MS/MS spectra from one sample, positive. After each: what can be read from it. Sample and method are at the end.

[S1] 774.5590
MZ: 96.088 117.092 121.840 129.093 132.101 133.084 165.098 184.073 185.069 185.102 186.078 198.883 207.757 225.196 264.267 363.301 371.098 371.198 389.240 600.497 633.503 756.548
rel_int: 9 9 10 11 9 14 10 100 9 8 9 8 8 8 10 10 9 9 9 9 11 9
assignment: - [C6H13O2+] - - [C6H14NO2+] - - [C5H15NO4P+] - - - - - - [C18H34N+] - - - - - - [C42H79NO8P+ (loss of H2O)]
What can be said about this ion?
Ion C42H81NO9P+, likely [M+H]+ of C42H80NO9P; structure open. A better scan would help confirm this. Confidence 0.71. Eluted at 10.0 min.

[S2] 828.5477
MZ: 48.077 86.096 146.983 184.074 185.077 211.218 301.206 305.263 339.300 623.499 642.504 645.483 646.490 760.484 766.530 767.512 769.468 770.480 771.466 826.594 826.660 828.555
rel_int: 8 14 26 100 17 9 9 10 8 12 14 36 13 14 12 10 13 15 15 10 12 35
assignment: - [C5H12N+] [C4H4O4P+] - - - - - - - - - - [C41H72NNaO8P+ (loss of C5H8)] - - [C43H71NaO8P+ (loss of C3H9N)] - - - - [precursor]
Annotation?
Tentative composition C46H80NNaO8P+. The call may need more than this one scan. Confidence 0.54. Eluted at 8.9 min.

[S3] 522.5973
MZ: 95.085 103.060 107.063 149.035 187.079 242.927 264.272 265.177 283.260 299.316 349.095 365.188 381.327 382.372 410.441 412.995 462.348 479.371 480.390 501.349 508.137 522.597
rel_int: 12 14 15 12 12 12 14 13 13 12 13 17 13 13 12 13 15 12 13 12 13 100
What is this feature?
Tentative composition C36H76N+. Much of the strong signal is not assigned to this ion. Eluted at 11.4 min.

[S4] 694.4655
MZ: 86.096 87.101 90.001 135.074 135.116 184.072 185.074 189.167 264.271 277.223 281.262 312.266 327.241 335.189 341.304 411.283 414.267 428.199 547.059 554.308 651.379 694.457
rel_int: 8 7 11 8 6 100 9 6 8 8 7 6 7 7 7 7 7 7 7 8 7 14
assignment: [C5H12N+] - - - [C10H15+] [C5H15NO4P+] - - - - - [C22H34N+] - - [C21H41O3+] [C20H44O6P+] - [C17H35NO9P+] - [C25H49NO10P+] - [precursor]
Annotation?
Tentative composition C35H69NO10P+. Confidence 0.59. Eluted at 8.1 min.
Possible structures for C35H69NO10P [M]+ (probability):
  CCCCCCCCCCCC(=O)OC1C(COP(=O)(O)OCC[N+](C)(C)C)OC(OC)C1OC(=O)CCCCCCCCCCC: 13%
  none of these: 87%

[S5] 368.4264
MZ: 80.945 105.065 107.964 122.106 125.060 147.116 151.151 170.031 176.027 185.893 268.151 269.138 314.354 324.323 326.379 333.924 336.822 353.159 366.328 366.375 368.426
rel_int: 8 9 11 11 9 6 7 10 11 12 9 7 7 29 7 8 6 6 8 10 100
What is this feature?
Tentative composition C25H54N+. A better scan would help confirm this. Eluted at 11.4 min.

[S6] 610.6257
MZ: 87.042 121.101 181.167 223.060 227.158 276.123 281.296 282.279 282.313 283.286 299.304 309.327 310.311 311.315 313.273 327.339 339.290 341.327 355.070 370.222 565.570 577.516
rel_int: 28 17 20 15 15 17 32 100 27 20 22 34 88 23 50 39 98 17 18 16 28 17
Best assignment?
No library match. Formula: undetermined. Precursor loses C2H7N to 565.570. Small ions: 121.101 C9H13+. Eluted at 10.5 min.

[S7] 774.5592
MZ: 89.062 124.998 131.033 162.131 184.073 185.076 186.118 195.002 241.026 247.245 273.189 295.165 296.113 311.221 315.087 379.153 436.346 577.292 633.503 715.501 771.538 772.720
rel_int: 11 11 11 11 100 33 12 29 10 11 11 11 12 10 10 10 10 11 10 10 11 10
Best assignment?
Tentative composition C42H81NO9P+. A better scan would help confirm this. Eluted at 10.2 min.

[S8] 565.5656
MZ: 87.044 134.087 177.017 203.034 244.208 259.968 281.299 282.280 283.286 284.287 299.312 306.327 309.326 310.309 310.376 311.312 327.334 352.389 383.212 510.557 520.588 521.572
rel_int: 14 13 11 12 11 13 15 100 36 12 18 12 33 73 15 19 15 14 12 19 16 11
assignment: [C4H7O2+] - - - - - - [C18H36NO+] - - - - [C20H41N2+] [C20H40NO+] - - [C20H43N2O+] - - [C34H72NO+ (loss of C2HNO)] - [C35H73N2+ (loss of CO2)]
What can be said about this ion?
Tentative composition C36H73N2O2+. A better scan would help confirm this. Confidence 0.73. Eluted at 12.1 min.
Possible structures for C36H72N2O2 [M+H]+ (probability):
  N-[2-(hexadecanoylamino)ethyl]octadecanamide, CCCCCCCCCCCCCCCCCC(=O)NCCNC(=O)CCCCCCCCCCCCCCC: 18%
  N-[4-(hexadecanoylamino)butyl]hexadecanamide, CCCCCCCCCCCCCCCC(=O)NCCCCNC(=O)CCCCCCCCCCCCCCC: 8%
  none of these: 74%

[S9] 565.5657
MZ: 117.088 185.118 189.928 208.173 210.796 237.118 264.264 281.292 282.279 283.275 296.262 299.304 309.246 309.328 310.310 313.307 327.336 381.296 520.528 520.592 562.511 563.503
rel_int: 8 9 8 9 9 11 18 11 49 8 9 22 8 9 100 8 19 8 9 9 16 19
assignment: - - - - - - - [C18H37N2+] [C18H36NO+] [C17H35N2O+] - [C18H39N2O+] - [C20H41N2+] [C20H40NO+] [C20H41O2+] [C20H43N2O+] - - - - -
Which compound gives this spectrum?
Tentative composition C36H73N2O2+. Confidence 0.57. Eluted at 12.6 min.
Possible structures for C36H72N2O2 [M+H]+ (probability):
  N-[2-(hexadecanoylamino)ethyl]octadecanamide, CCCCCCCCCCCCCCCCCC(=O)NCCNC(=O)CCCCCCCCCCCCCCC: 37%
  N-[4-(hexadecanoylamino)butyl]hexadecanamide, CCCCCCCCCCCCCCCC(=O)NCCCCNC(=O)CCCCCCCCCCCCCCC: 4%
  none of these: 59%

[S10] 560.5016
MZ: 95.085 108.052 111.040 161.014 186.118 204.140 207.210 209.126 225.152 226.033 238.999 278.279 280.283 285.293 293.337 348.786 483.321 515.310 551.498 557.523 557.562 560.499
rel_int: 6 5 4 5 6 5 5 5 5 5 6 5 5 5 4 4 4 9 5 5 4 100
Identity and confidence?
Ion formula C34H67NNaO3+; adduct and structure open. Another ion of the same compound would help confirm this. Eluted at 12.5 min.

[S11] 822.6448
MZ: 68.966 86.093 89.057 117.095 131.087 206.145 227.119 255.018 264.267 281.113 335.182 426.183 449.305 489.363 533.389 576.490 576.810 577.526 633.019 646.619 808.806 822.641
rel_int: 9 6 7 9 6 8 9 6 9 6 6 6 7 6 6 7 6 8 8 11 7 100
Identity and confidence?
Ion formula C46H89NNaO9+; adduct and structure open. Another ion of the same compound would help confirm this. Eluted at 12.1 min.

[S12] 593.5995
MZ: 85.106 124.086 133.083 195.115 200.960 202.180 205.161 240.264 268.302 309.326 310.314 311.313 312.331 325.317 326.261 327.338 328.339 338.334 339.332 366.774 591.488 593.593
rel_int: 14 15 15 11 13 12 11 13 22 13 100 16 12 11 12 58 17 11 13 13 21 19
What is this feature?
Tentative composition C38H77N2O2+. Much of the strong signal is not assigned to this ion. Eluted at 12.9 min.

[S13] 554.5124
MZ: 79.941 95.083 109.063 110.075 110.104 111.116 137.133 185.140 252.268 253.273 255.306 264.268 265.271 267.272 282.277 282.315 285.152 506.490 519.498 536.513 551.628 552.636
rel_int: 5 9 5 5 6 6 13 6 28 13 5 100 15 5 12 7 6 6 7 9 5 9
assignment: - - [C7H9O+] - - [C8H15+] [C10H17+] - [C17H34N+] - - [C18H34N+] - - [C18H36NO+] [C19H40N+] - [C33H64NO2+ (loss of CH4O2)] - - - -
What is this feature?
Likely the lipid Cer 34:1;O3 (C34H67NO4, [M+H]+). Confidence 0.74. Eluted at 11.8 min.

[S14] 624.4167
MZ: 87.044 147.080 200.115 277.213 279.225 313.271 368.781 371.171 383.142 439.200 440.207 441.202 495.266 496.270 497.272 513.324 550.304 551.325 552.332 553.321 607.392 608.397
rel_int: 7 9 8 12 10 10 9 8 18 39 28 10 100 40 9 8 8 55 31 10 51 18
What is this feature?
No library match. Formula: undetermined. Precursor loses NH3 to 607.392. Small ions: 87.044 C4H7O2+. Eluted at 11.5 min.

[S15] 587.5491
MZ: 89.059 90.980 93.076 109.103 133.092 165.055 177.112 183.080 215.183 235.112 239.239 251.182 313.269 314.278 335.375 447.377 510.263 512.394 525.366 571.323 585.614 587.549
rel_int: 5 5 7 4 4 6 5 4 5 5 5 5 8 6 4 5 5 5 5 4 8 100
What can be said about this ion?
Ion formula C36H72N2NaO2+; adduct and structure open. Another ion of the same compound would help confirm this. Eluted at 10.3 min.

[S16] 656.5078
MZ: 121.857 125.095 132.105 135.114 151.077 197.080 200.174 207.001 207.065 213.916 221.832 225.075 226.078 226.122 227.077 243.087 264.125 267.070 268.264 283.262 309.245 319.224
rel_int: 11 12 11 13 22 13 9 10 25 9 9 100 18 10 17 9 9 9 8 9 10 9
assignment: - [C8H13O+] - - - [C10H13O4+] - - [C11H11O4+] - - [C11H13O5+] - [C15H16NO+] [C7H15O8+] [C11H15O6+] - - [C17H34NO+] [C18H35O2+] - [C20H31O3+]
Identity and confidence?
Ion C37H70NO8+, likely [M+NH4]+ of C37H66O8; structure open. A better scan would help confirm this. Confidence 0.74. Eluted at 11.3 min.

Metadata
Species named by the depositors: Homo sapiens
MS platform: maXis
Preparation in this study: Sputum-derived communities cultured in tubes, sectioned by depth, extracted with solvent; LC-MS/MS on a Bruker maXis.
Study design: Cultured microbial communities from cystic fibrosis sputum were grown in tubes and sectioned along an oxygen gradient. Tubes were treated with antibiotics (tobramycin) or left untreated, and sections were profiled by LC-MS.
Sample: material: sputum culture section; treatment: untreated
Title: 3D WinCF Tubes
Tags: cystic fibrosis
Accession: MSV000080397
